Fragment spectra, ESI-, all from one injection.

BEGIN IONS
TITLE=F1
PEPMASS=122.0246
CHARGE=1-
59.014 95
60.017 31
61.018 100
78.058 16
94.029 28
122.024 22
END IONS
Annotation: Likely formula C6H5NO2 ([M-H]-, ion C6H4NO2-). RT = 9.2 min CE 35.

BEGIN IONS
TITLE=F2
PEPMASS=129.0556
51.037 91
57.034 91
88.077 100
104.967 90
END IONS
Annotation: Ion formula probably C6H9O3-. Some main peaks are unassigned, so the spectrum may be mixed. RT = 9.2 min CE 35.

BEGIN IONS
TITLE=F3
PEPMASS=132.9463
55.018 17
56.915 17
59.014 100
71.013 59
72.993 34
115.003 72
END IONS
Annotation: No formula scored well. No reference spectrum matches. RT = 9.2 min CE 35.

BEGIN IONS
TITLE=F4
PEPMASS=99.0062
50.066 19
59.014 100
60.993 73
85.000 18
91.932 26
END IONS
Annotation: Reads as salt cluster ion (C2H4O3Na-). A better scan would help confirm this. The spectrum may be mixed. RT = 9.2 min CE 35.

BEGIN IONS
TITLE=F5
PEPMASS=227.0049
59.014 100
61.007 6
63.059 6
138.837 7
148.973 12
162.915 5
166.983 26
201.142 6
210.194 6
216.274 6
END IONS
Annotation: Formula candidates: C6H11O5S2-, score 0.18. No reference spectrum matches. The spectrum may be mixed. RT = 9.2 min CE 35.

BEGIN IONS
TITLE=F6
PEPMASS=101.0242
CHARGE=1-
57.034 24 C3H5O-
59.013 100 C2H3O2-
59.015 27
75.068 22
85.037 27
88.083 22
91.895 22
END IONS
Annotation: Composition C4H5O3-; not identified further. A better scan would help confirm this. RT = 9.2 min CE 35.

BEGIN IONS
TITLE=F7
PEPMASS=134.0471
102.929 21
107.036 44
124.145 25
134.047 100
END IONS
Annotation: Composition C5H4N5-; not identified further. RT = 9.2 min CE 35.

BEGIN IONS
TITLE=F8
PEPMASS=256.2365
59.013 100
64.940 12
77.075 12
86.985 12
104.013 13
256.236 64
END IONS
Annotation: Composition C16H31O2-; not identified further. What was isolated is the M+1 isotope of that ion. RT = 9.2 min CE 35.

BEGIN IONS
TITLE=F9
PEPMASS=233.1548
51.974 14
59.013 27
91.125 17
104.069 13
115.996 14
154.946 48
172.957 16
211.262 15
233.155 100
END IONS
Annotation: Composition C15H21O2-; not identified further. A better scan would help confirm this. Some main peaks are unassigned, so the spectrum may be mixed. RT = 9.2 min CE 35.

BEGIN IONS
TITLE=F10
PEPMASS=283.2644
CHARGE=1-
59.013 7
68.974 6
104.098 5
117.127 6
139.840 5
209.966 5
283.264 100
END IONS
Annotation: Composition C18H35O2-; not identified further. RT = 9.2 min CE 35.

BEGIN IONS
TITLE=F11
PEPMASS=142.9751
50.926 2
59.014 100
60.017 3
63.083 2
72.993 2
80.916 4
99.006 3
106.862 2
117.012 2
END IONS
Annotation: Ion formula probably C2H4ClO5-. This ion alone may not settle the call. The spectrum may be mixed. RT = 9.2 min CE 35.

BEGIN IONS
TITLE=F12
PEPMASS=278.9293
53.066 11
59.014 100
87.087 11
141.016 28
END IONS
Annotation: Reads as salt cluster ion (C4H6O8ClNaK-). A better scan would help confirm this. RT = 9.3 min CE 35.

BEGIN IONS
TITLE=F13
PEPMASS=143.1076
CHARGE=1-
59.014 100 C2H3O2-
80.916 5
80.998 3
85.993 2
99.006 5
143.107 27 C8H15O2- (precursor)
END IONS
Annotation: Likely formula C8H16O2 ([M-H]-, ion C8H15O2-). RT = 9.3 min CE 35.
Ranked candidates for C8H16O2 [M-H]-: octanoate, CCCCCCCC(=O)O 0.33 | Hexyl acetate, CCCCCCOC(C)=O 0.04 | something else 0.63

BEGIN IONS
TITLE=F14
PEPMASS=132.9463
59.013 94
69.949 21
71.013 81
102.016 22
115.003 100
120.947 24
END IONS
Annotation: No formula scored well. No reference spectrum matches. RT = 9.3 min CE 35.

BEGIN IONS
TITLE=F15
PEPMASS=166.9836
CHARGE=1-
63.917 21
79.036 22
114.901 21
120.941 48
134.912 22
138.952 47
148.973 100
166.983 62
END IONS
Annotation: Neutral losses: H2O to 148.973, C2H4 to 138.952, C2H6O to 120.941. No formula scored well. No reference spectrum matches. RT = 9.3 min CE 35.

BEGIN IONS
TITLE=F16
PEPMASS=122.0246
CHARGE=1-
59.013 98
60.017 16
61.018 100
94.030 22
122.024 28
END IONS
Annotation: Likely formula C6H5NO2 ([M-H]-, ion C6H4NO2-). RT = 9.3 min CE 35.

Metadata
Species: Vibrio cholerae
Instrument: Thermo Fusion Orbitrap
Sample metadata: material: bacterial cells; strain: N16961 background; method: hilic neg; sample source: Bacterial origin; factor: mutanat
Project: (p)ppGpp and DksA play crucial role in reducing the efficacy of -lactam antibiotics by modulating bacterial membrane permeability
